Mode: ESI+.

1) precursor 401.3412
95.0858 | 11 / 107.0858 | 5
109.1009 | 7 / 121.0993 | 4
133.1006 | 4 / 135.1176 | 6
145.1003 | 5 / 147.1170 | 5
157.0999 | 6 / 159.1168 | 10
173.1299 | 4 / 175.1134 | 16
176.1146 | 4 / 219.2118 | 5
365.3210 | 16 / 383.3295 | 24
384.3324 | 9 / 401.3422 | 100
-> The ion is C27H45O2+. Elutes at 566 s.

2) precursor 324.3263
72.0457 | 3 / 306.3149 | 18 [C21H40N+]
307.3174 | 7 / 324.3258 | 100 [precursor]
-> Likely formula C21H41NO ([M+H]+, ion C21H42NO+). (p = 0.76). Elutes at 575 s.

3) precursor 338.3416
83.0867 | 58 [C6H11+] / 95.0863 | 51 [C7H11+]
97.0651 | 39 [C6H9O+] / 97.1017 | 82 [C7H13+]
100.0766 | 62 [C5H10NO+] / 107.0867 | 47 [C8H11+]
111.0807 | 49 [C7H11O+] / 111.1172 | 49 [C8H15+]
114.0914 | 70 [C6H12NO+] / 121.1009 | 54 [C9H13+]
125.0962 | 41 [C8H13O+] / 128.1065 | 48 [C7H14NO+]
135.1160 | 71 / 139.1114 | 39 [C9H15O+]
149.1324 | 69 [C11H17+] / 303.3030 | 46
321.3160 | 43 [C22H41O+] / 338.3420 | 100 [precursor]
-> A weak lead: FA 22:1 amide, C22H43NO, [M+H]+. (p = 0.50). Elutes at 584 s.

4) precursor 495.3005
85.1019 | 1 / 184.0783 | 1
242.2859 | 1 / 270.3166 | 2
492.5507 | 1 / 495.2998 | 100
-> The ion is C29H45NaO3P+. Another ion of the same compound would help confirm this. Elutes at 588 s.

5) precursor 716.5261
184.0731 | 34 [C5H15NO4P+] / 282.2791 | 31 [C18H36NO+]
283.2841 | 7 / 337.2738 | 100 [C21H37O3+]
338.2762 | 24 / 339.2854 | 6
-> [M+H]+ of C39H74NO8P; a weak lead is CCCCCC=CCC=CCCCCCCCC(=O)OCC(O)COP(=O)(O)OCCNC(=O)CCCCCCCCCCCCCCC or something close to it. (p = 0.62). Elutes at 590 s.
Ranked candidates for C39H74NO8P [M+H]+: CCCCCC=CCC=CCCCCCCCC(=O)OCC(O)COP(=O)(O)OCCNC(=O)CCCCCCCCCCCCCCC (62%) | CCCCCC=CCC=CCCCCCCCC(=O)OC(CO)COP(=O)(O)OC(CN)C(=O)CCCCCCCCCCCCCCC (5%) | none of these (33%)

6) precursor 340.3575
71.0507 | 1 / 85.1015 | 1 [C6H13+]
88.0768 | 11 [C4H10NO+] / 89.0793 | 1
184.0753 | 1 / 338.3427 | 2
340.3576 | 100 [precursor]
-> The ion is C22H46NO+. A better scan would help confirm this. (p = 0.96). Elutes at 601 s.
Ranked candidates for C22H45NO [M+H]+: Docosanamide, CCCCCCCCCCCCCCCCCCCCCC(N)=O (10%) | none of these (90%)

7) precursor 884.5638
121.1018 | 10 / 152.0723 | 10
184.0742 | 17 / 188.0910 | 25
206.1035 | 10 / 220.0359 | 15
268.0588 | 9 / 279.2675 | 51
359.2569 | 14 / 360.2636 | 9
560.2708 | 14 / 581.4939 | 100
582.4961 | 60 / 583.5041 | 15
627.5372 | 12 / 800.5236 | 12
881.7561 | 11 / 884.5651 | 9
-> Likely formula C47H82NO12P ([M+H]+, ion C47H83NO12P+). Elutes at 618 s.

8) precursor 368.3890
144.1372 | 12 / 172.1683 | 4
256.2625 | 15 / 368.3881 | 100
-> The ion is C24H50NO+. A better scan would help confirm this. Elutes at 619 s.

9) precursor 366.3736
102.0945 | 14 / 109.1019 | 13 [C8H13+]
144.1382 | 100 [C8H18NO+] / 145.1460 | 11
350.3458 | 10 / 366.3713 | 10 [precursor]
-> The ion is C24H48NO+. A better scan would help confirm this. (p = 0.92). Elutes at 620 s.

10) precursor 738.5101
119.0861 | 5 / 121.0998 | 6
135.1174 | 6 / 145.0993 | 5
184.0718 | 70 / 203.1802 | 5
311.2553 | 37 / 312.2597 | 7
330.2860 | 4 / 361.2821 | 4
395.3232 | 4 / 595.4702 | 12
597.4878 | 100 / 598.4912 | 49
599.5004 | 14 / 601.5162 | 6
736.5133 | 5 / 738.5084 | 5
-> The ion is C41H73NO8P+. A better scan would help confirm this. Elutes at 621 s.

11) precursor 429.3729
135.0789 | 5 / 137.0983 | 7
149.0968 | 21 [C10H13O+] / 159.1141 | 4
163.1108 | 12 / 165.0907 | 100 [C10H13O2+]
166.0931 | 9 / 175.1112 | 6 [C12H15O+]
177.0901 | 18 / 191.1086 | 17
205.1211 | 24 / 219.1363 | 8
233.1541 | 5 [C15H21O2+] / 275.2019 | 4 [C18H27O2+]
429.3702 | 9 [precursor]
-> The ion is C29H49O2+. Class: Prenol lipids. A better scan would help confirm this. (p = 0.94). Elutes at 633 s.
Ranked candidates for C29H48O2 [M+H]+: C=C(C)CCCC(C)CCCC(C)CCCC1(C)CCc2c(C)c(O)c(C)c(C)c2O1 (30%) | C=C(C)C(CCC(C)CCCC(C)C)CCC1(C)CCc2c(C)c(O)c(C)c(C)c2O1 (3%) | none of these (67%)

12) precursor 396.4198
144.1395 | 3 [C8H18NO+] / 172.1695 | 17 [C10H22NO+]
173.1744 | 2 / 228.2357 | 1
284.2954 | 8 [C18H38NO+] / 285.3018 | 1
379.3133 | 1 / 396.4197 | 100 [precursor]
-> [M+H]+ of C26H53NO; a weak lead is N-octyloctadecanamide, CCCCCCCCCCCCCCCCCC(=O)NCCCCCCCC or something close to it. (p = 0.52). Elutes at 651 s.
Ranked candidates for C26H53NO [M+H]+: N-octyloctadecanamide, CCCCCCCCCCCCCCCCCC(=O)NCCCCCCCC (13%) | N-hexadecyldecanamide, CCCCCCCCCCCCCCCCNC(=O)CCCCCCCCC (12%) | 16-methyl-N-octylheptadecanamide, CCCCCCCCNC(=O)CCCCCCCCCCCCCCC(C)C (7%) | N,N-dioctyldecanamide, CCCCCCCCCC(=O)N(CCCCCCCC)CCCCCCCC (4%) | none of these (64%)

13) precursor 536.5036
250.2534 | 11 [C17H32N+] / 262.2524 | 100 [C18H32N+]
263.2560 | 20 / 280.2633 | 15 [C18H34NO+]
281.2675 | 4 / 518.4948 | 4 [C34H64NO2+]
-> A weak lead: Cer 34:2;O2, C34H65NO3, [M+H]+. (p = 0.54). Elutes at 652 s.

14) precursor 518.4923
184.0717 | 7 / 250.2451 | 6
251.2540 | 5 / 262.2523 | 100 [C18H32N+]
263.2569 | 24 / 264.2644 | 6
270.3143 | 8 / 280.2643 | 22 [C18H34NO+]
-> A weak lead: Cer 34:2;O2, C34H65NO3, [M+H-H2O]+. Another ion of the same compound would help confirm this. (p = 0.57). Elutes at 652 s.

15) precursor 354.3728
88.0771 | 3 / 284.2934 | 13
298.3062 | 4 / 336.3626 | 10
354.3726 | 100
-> Tentative composition C23H48NO+. Elutes at 658 s.

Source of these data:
Source given for the study: food metagenome
MS platform: maXis
Run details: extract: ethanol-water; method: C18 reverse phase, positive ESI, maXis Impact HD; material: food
Dataset: GFOP - Food - Plate1-26;28
